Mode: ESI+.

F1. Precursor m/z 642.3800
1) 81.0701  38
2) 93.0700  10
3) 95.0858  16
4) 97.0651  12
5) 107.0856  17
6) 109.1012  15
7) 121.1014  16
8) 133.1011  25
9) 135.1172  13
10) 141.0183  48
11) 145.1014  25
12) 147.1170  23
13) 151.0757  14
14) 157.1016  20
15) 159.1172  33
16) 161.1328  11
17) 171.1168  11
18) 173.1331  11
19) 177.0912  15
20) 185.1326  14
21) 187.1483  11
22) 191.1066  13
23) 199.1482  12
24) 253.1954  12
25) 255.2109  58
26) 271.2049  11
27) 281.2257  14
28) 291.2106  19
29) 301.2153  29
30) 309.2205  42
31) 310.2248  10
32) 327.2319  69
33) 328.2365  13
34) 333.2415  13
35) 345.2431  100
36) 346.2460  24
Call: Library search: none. Formula candidates: C40H52NO6+ 0.10. Fragments with one fitting formula: 173.1331 C13H17+, 171.1168 C13H15+, 161.1328 C12H17+, 159.1172 C12H15+, 157.1016 C12H13+, 147.1170 C11H15+, 145.1014 C11H13+, 135.1172 C10H15+, 133.1011 C10H13+, 121.1014 C9H13+, 109.1012 C8H13+, 107.0856 C8H11+, 95.0858 C7H11+, 93.0700 C7H9+, 81.0701 C6H9+. Eluted at 3.1 min.

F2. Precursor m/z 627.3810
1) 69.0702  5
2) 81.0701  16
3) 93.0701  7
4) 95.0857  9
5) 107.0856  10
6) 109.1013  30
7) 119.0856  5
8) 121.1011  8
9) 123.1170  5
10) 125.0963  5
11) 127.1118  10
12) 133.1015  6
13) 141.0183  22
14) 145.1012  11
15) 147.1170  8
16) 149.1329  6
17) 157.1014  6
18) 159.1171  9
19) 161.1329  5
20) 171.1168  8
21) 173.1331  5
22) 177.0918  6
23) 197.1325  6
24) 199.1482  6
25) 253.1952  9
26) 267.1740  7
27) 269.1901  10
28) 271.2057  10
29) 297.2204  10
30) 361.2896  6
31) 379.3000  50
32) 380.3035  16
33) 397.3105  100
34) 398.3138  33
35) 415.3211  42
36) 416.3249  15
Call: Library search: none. Formula: undetermined. Fragments with one fitting formula: 173.1331 C13H17+, 171.1168 C13H15+, 161.1329 C12H17+, 159.1171 C12H15+, 157.1014 C12H13+, 149.1329 C11H17+, 147.1170 C11H15+, 145.1012 C11H13+, 133.1015 C10H13+, 123.1170 C9H15+, 121.1011 C9H13+, 119.0856 C9H11+, 109.1013 C8H13+, 107.0856 C8H11+, 95.0857 C7H11+, 93.0701 C7H9+, 81.0701 C6H9+, 69.0702 C5H9+. Eluted at 3.1 min.

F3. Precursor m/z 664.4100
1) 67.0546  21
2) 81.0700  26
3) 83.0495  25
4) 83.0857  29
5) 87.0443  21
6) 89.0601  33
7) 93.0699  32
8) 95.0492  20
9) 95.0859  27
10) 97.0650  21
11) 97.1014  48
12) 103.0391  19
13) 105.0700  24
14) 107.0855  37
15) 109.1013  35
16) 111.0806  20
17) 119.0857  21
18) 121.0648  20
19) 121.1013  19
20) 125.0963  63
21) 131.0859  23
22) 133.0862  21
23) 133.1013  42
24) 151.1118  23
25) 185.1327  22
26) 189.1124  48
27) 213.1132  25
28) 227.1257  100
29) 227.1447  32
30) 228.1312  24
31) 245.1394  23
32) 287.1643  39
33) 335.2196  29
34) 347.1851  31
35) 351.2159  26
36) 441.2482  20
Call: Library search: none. Formula: undetermined. Fragments with one fitting formula: 133.1013 C10H13+, 131.0859 C10H11+, 121.1013 C9H13+, 119.0857 C9H11+, 109.1013 C8H13+, 107.0855 C8H11+, 105.0700 C8H9+, 103.0391 C4H7O3+, 97.1014 C7H13+, 95.0859 C7H11+, 93.0699 C7H9+, 89.0601 C4H9O2+, 87.0443 C4H7O2+, 83.0857 C6H11+, 81.0700 C6H9+, 67.0546 C5H7+. Possible markers: 89.0601 (polyethylene glycol unit). Eluted at 3.5 min.

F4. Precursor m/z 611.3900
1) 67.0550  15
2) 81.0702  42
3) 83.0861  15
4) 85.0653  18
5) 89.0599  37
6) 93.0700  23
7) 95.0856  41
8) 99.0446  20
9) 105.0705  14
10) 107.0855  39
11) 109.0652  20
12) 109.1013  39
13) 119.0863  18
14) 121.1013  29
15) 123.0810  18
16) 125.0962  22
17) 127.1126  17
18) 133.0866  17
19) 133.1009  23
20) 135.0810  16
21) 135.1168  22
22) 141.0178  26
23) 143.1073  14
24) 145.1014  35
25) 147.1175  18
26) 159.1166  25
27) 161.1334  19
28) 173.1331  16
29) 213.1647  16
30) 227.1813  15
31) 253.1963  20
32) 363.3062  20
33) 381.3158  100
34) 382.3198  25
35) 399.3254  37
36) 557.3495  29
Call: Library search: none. Formula candidates: C32H55N2O9+ 0.10. Fragments with one fitting formula: 173.1331 C13H17+, 161.1334 C12H17+, 159.1166 C12H15+, 147.1175 C11H15+, 145.1014 C11H13+, 143.1073 C8H15O2+, 135.1168 C10H15+, 135.0810 C9H11O+, 133.1009 C10H13+, 133.0866 C6H13O3+, 127.1126 C8H15O+, 123.0810 C8H11O+, 121.1013 C9H13+, 119.0863 C9H11+, 109.1013 C8H13+, 107.0855 C8H11+, 105.0705 C8H9+, 99.0446 C5H7O2+, 95.0856 C7H11+, 93.0700 C7H9+, 89.0599 C4H9O2+, 85.0653 C5H9O+, 83.0861 C6H11+, 81.0702 C6H9+, 67.0550 C5H7+. Possible markers: 133.0866 (polyethylene glycol unit), 89.0599 (polyethylene glycol unit). Eluted at 3.1 min.

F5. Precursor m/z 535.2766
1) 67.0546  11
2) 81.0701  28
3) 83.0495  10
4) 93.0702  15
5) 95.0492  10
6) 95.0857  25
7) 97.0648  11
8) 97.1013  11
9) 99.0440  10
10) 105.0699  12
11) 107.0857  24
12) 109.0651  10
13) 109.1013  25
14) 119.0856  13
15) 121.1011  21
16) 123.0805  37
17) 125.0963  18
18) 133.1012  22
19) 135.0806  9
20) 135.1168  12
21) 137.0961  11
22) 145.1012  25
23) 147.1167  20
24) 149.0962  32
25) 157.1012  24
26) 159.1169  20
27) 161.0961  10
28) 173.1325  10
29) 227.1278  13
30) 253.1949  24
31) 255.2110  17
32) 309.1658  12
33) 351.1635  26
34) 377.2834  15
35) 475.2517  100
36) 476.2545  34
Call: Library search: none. Formula: undetermined. Fragments with one fitting formula: 173.1325 C13H17+, 159.1169 C12H15+, 157.1012 C12H13+, 147.1167 C11H15+, 145.1012 C11H13+, 135.1168 C10H15+, 133.1012 C10H13+, 121.1011 C9H13+, 119.0856 C9H11+, 109.1013 C8H13+, 107.0857 C8H11+, 105.0699 C8H9+, 97.1013 C7H13+, 95.0857 C7H11+, 93.0702 C7H9+, 81.0701 C6H9+, 67.0546 C5H7+. Eluted at 3.1 min.

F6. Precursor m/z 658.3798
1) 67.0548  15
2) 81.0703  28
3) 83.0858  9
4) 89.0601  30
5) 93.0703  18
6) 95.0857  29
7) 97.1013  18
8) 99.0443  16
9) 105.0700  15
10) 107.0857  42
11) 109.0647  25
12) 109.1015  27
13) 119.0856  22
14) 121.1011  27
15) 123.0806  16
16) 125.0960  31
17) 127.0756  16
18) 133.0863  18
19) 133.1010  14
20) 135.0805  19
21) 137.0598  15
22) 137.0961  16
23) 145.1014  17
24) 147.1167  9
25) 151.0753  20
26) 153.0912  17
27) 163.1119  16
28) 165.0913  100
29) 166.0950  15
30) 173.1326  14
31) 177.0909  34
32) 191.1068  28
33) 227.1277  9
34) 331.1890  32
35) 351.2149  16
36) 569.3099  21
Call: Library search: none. Formula candidates: C33H56NO12+ 0.18. Fragments with one fitting formula: 173.1326 C13H17+, 147.1167 C11H15+, 145.1014 C11H13+, 133.1010 C10H13+, 121.1011 C9H13+, 119.0856 C9H11+, 109.1015 C8H13+, 107.0857 C8H11+, 105.0700 C8H9+, 97.1013 C7H13+, 95.0857 C7H11+, 93.0703 C7H9+, 89.0601 C4H9O2+, 83.0858 C6H11+, 81.0703 C6H9+, 67.0548 C5H7+. Possible markers: 89.0601 (polyethylene glycol unit). Eluted at 3.2 min.

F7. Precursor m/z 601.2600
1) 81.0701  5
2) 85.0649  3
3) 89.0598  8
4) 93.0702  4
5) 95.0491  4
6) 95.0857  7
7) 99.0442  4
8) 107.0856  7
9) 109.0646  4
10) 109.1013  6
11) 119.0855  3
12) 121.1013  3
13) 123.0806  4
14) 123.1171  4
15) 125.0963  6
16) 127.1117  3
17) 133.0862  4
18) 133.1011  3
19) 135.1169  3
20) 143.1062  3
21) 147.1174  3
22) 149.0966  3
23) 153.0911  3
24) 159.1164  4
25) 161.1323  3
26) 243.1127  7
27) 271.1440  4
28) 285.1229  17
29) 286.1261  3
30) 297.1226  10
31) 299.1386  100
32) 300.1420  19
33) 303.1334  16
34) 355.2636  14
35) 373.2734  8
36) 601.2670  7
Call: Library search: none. Formula: undetermined. Fragments with one fitting formula: 109.1013 C8H13+, 107.0856 C8H11+, 95.0857 C7H11+, 89.0598 C4H9O2+, 81.0701 C6H9+. Eluted at 2.9 min.

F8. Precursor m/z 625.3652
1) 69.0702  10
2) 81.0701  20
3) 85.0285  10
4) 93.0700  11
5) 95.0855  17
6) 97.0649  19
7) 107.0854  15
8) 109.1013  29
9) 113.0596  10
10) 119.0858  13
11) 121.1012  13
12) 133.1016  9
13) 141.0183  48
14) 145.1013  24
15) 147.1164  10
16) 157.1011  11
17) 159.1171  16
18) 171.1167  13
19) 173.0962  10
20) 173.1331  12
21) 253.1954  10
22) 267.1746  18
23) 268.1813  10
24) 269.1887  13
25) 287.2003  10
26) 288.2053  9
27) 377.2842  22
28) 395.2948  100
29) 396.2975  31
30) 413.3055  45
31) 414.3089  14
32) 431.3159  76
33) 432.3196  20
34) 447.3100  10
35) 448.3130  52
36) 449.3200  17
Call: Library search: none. Formula: undetermined. Fragments with one fitting formula: 173.1331 C13H17+, 171.1167 C13H15+, 159.1171 C12H15+, 157.1011 C12H13+, 147.1164 C11H15+, 145.1013 C11H13+, 133.1016 C10H13+, 121.1012 C9H13+, 119.0858 C9H11+, 109.1013 C8H13+, 107.0854 C8H11+, 95.0855 C7H11+, 93.0700 C7H9+, 85.0285 C4H5O2+, 81.0701 C6H9+, 69.0702 C5H9+. Eluted at 2.8 min.

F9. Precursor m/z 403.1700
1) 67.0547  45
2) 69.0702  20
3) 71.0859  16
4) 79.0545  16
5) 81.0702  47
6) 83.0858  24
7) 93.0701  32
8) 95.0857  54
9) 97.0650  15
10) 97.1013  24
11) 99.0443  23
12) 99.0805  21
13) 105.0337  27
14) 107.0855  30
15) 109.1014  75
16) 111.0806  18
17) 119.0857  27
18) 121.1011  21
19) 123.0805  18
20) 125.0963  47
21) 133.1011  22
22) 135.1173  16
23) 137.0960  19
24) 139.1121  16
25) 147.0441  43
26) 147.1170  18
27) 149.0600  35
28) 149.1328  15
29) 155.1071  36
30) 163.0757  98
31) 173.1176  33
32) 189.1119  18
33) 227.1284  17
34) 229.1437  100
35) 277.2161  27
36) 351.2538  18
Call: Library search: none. Formula candidates: C17H27N2O9+ 0.17. Fragments with one fitting formula: 149.1328 C11H17+, 147.1170 C11H15+, 135.1173 C10H15+, 133.1011 C10H13+, 121.1011 C9H13+, 119.0857 C9H11+, 109.1014 C8H13+, 107.0855 C8H11+, 97.1013 C7H13+, 95.0857 C7H11+, 93.0701 C7H9+, 83.0858 C6H11+, 81.0702 C6H9+, 79.0545 C6H7+, 71.0859 C5H11+, 69.0702 C5H9+, 67.0547 C5H7+. Eluted at 3.6 min.

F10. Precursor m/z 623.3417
1) 59.0497  33 <C3H7O+>
2) 67.0547  37 <C5H7+>
3) 81.0702  76 <C6H9+>
4) 93.0700  37 <C7H9+>
5) 95.0858  74 <C7H11+>
6) 97.0651  39 <C6H9O+>
7) 97.1013  69 <C7H13+>
8) 107.0857  65 <C8H11+>
9) 109.0650  33 <C7H9O+>
10) 109.1013  64 <C8H13+>
11) 119.0860  57 <C9H11+>
12) 121.1012  43 <C9H13+>
13) 123.0804  46 <C8H11O+>
14) 125.0963  75 <C8H13O+>
15) 137.0965  42 <C9H13O+>
16) 141.0183  33 <C6H5O4+>
17) 143.0858  50 <C11H11+>
18) 145.1016  63 <C11H13+>
19) 151.0753  49 <C9H11O2+>
20) 157.1016  44 <C12H13+>
21) 159.1166  46 <C12H15+>
22) 161.0965  40 <C11H13O+>
23) 163.1122  32 <C11H15O+>
24) 165.0913  37 <C10H13O2+>
25) 171.1171  42 <C13H15+>
26) 173.0969  48 <C12H13O+>
27) 189.1125  36 <C9H17O4+>
28) 191.1068  33 <C12H15O2+>
29) 227.1265  67 <C12H19O4+>
30) 245.1385  39 <C12H21O5+>
31) 249.1640  33 <C19H21+>
32) 267.1748  78 <C19H23O+>
33) 393.2792  100 <C27H37O2+>
34) 411.2874  39 <C27H39O3+>
35) 551.2984  59 <C33H43O7+ loss of H8O4>
36) 569.3126  77 <C33H45O8+ loss of 3 H2O>
Call: Best ion formula, uncertain: C33H51O11+. Eluted at 3.2 min.

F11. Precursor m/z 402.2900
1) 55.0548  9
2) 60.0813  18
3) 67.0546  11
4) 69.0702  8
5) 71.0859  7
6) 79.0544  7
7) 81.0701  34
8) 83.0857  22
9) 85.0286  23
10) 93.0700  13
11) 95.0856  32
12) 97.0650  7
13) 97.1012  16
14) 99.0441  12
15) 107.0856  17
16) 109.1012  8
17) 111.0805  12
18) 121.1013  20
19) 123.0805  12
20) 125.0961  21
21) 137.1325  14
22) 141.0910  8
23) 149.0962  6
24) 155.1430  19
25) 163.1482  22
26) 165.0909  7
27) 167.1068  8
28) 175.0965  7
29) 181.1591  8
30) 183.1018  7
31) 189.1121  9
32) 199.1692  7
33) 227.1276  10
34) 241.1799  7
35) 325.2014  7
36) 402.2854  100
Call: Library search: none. Formula: undetermined. Fragments with one fitting formula: 163.1482 C12H19+, 137.1325 C10H17+, 121.1013 C9H13+, 109.1012 C8H13+, 107.0856 C8H11+, 97.1012 C7H13+, 95.0856 C7H11+, 93.0700 C7H9+, 85.0286 C4H5O2+, 83.0857 C6H11+, 81.0701 C6H9+, 79.0544 C6H7+, 71.0859 C5H11+, 69.0702 C5H9+, 67.0546 C5H7+, 60.0813 C3H10N+, 55.0548 C4H7+. Possible markers: 85.0286 (the acylcarnitine marker). Eluted at 2.9 min.

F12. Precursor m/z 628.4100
1) 59.0497  10 <C3H7O+>
2) 67.0546  11 <C5H7+>
3) 69.0702  14 <C5H9+>
4) 81.0701  26 <C6H9+>
5) 89.0599  14 <C4H9O2+>
6) 93.0702  12 <C7H9+>
7) 95.0856  27 <C7H11+>
8) 97.1014  15 <C7H13+>
9) 99.0440  10 <C5H7O2+>
10) 107.0856  25 <C8H11+>
11) 109.0650  12 <C7H9O+>
12) 109.1013  28 <C8H13+>
13) 119.0858  10 <C9H11+>
14) 121.1013  12 <C9H13+>
15) 123.0804  12 <C8H11O+>
16) 123.1171  10 <C9H15+>
17) 125.0963  25 <C8H13O+>
18) 133.1015  11 <C10H13+>
19) 137.0966  11 <C9H13O+>
20) 141.0182  23 <C6H5O4+>
21) 145.1010  12 <C11H13+>
22) 147.1171  10 <C11H15+>
23) 154.1228  64 <C9H16NO+>
24) 159.1169  15 <C12H15+>
25) 177.0914  13 <C11H13O2+>
26) 227.1276  12 <C12H19O4+>
27) 253.1950  11 <C19H25+>
28) 271.2064  20 <C19H27O+>
29) 299.1252  10
30) 353.0998  25
31) 363.3059  12
32) 381.3158  100
33) 382.3177  30
34) 399.3261  58 <C27H43O2+>
35) 400.3284  15
36) 586.3561  11 <C30H52NO10+ loss of C3H6>
Call: Ion formula C33H58NO10+; adduct and structure open. Likely class: Steroids and steroid derivatives. Eluted at 3.3 min.

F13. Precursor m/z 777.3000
1) 89.0598  3
2) 133.0862  2
3) 243.1134  7 <C14H15N2O2+>
4) 271.1434  3
5) 285.1231  21 <C16H17N2O3+>
6) 286.1260  3
7) 299.1386  100 <C17H19N2O3+>
8) 300.1423  19
9) 301.1530  2
10) 303.1326  5 <C16H19N2O4+>
11) 461.1571  2
12) 479.1673  2
Call: Best ion formula, uncertain: C39H45N4O13+. Likely class: Tetrapyrroles and derivatives. Eluted at 3.0 min.

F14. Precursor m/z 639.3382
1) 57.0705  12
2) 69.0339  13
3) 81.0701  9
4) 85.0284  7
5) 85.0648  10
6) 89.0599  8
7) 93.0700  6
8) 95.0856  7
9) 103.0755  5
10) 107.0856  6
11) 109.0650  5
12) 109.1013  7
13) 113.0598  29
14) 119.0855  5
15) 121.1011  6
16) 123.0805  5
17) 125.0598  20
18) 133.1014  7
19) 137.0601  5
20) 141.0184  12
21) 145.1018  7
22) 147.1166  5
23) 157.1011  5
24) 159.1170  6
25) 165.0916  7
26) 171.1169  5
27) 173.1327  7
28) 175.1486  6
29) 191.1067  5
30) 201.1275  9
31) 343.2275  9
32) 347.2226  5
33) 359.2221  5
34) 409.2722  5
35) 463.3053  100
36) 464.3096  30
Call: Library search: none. Formula candidates: C33H51O12+ 0.30. Losses from the precursor: C6H8O6 to 463.3053. Fragments with one fitting formula: 173.1327 C13H17+, 171.1169 C13H15+, 159.1170 C12H15+, 157.1011 C12H13+, 147.1166 C11H15+, 145.1018 C11H13+, 133.1014 C10H13+, 121.1011 C9H13+, 119.0855 C9H11+, 109.1013 C8H13+, 107.0856 C8H11+, 95.0856 C7H11+, 93.0700 C7H9+, 89.0599 C4H9O2+, 85.0284 C4H5O2+, 81.0701 C6H9+, 57.0705 C4H9+. Eluted at 2.8 min.

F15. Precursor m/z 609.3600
1) 67.0547  18 <C5H7+>
2) 69.0704  19 <C5H9+>
3) 81.0702  48 <C6H9+>
4) 83.0857  24 <C6H11+>
5) 89.0599  20 <C4H9O2+>
6) 93.0700  25 <C7H9+>
7) 95.0493  16 <C6H7O+>
8) 95.0856  37 <C7H11+>
9) 97.0649  16 <C6H9O+>
10) 107.0855  32 <C8H11+>
11) 109.1013  56 <C8H13+>
12) 119.0857  17 <C9H11+>
13) 121.1013  20 <C9H13+>
14) 125.0963  31 <C8H13O+>
15) 127.1119  29 <C8H15O+>
16) 133.1016  25 <C10H13+>
17) 135.1172  20 <C10H15+>
18) 141.0185  42 <C6H5O4+>
19) 145.1012  27 <C11H13+>
20) 147.1167  24 <C11H15+>
21) 149.1328  20 <C11H17+>
22) 157.1011  21 <C12H13+>
23) 159.1174  25 <C12H15+>
24) 171.1174  19 <C13H15+>
25) 189.1121  16 <C9H17O4+>
26) 227.1271  27 <C12H19O4+>
27) 271.2060  21 <C19H27O+>
28) 379.3002  51 <C27H39O+>
29) 380.3051  17
30) 396.2998  16 <C27H40O2+•>
31) 397.3109  86 <C27H41O2+>
32) 398.3134  28
33) 414.3093  17
34) 415.3210  100 <C27H43O3+>
35) 416.3245  24
36) 433.3315  24 <C27H45O4+>
Call: C33H53O10+; most likely C33H52O10 as [M+H]+. No structure assigned. This scan alone may not settle the call. Eluted at 3.1 min.

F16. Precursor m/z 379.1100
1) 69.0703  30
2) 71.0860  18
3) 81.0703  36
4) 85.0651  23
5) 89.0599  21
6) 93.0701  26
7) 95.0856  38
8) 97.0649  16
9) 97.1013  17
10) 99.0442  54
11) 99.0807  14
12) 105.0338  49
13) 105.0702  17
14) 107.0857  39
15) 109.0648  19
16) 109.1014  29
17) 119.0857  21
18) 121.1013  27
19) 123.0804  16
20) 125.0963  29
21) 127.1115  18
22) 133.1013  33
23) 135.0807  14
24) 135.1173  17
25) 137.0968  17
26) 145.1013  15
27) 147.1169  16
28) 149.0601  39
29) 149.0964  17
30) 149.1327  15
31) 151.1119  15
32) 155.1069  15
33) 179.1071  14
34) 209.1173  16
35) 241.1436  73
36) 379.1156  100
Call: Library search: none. Formula candidates: C12H19N4O10+ 0.18. Fragments with one fitting formula: 149.1327 C11H17+, 147.1169 C11H15+, 145.1013 C11H13+, 137.0968 C9H13O+, 135.1173 C10H15+, 133.1013 C10H13+, 121.1013 C9H13+, 119.0857 C9H11+, 109.1014 C8H13+, 107.0857 C8H11+, 105.0702 C8H9+, 97.1013 C7H13+, 95.0856 C7H11+, 93.0701 C7H9+, 89.0599 C4H9O2+, 81.0703 C6H9+, 71.0860 C5H11+, 69.0703 C5H9+. Possible markers: 89.0599 (polyethylene glycol unit). Eluted at 3.7 min.

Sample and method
Species: Homo sapiens
Mass spectrometer: Q Exactive
Material: feces
Method: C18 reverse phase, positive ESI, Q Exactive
Extract: ethanol-water (9:1)
Tags: SEED, untargeted metabolomics, fecal
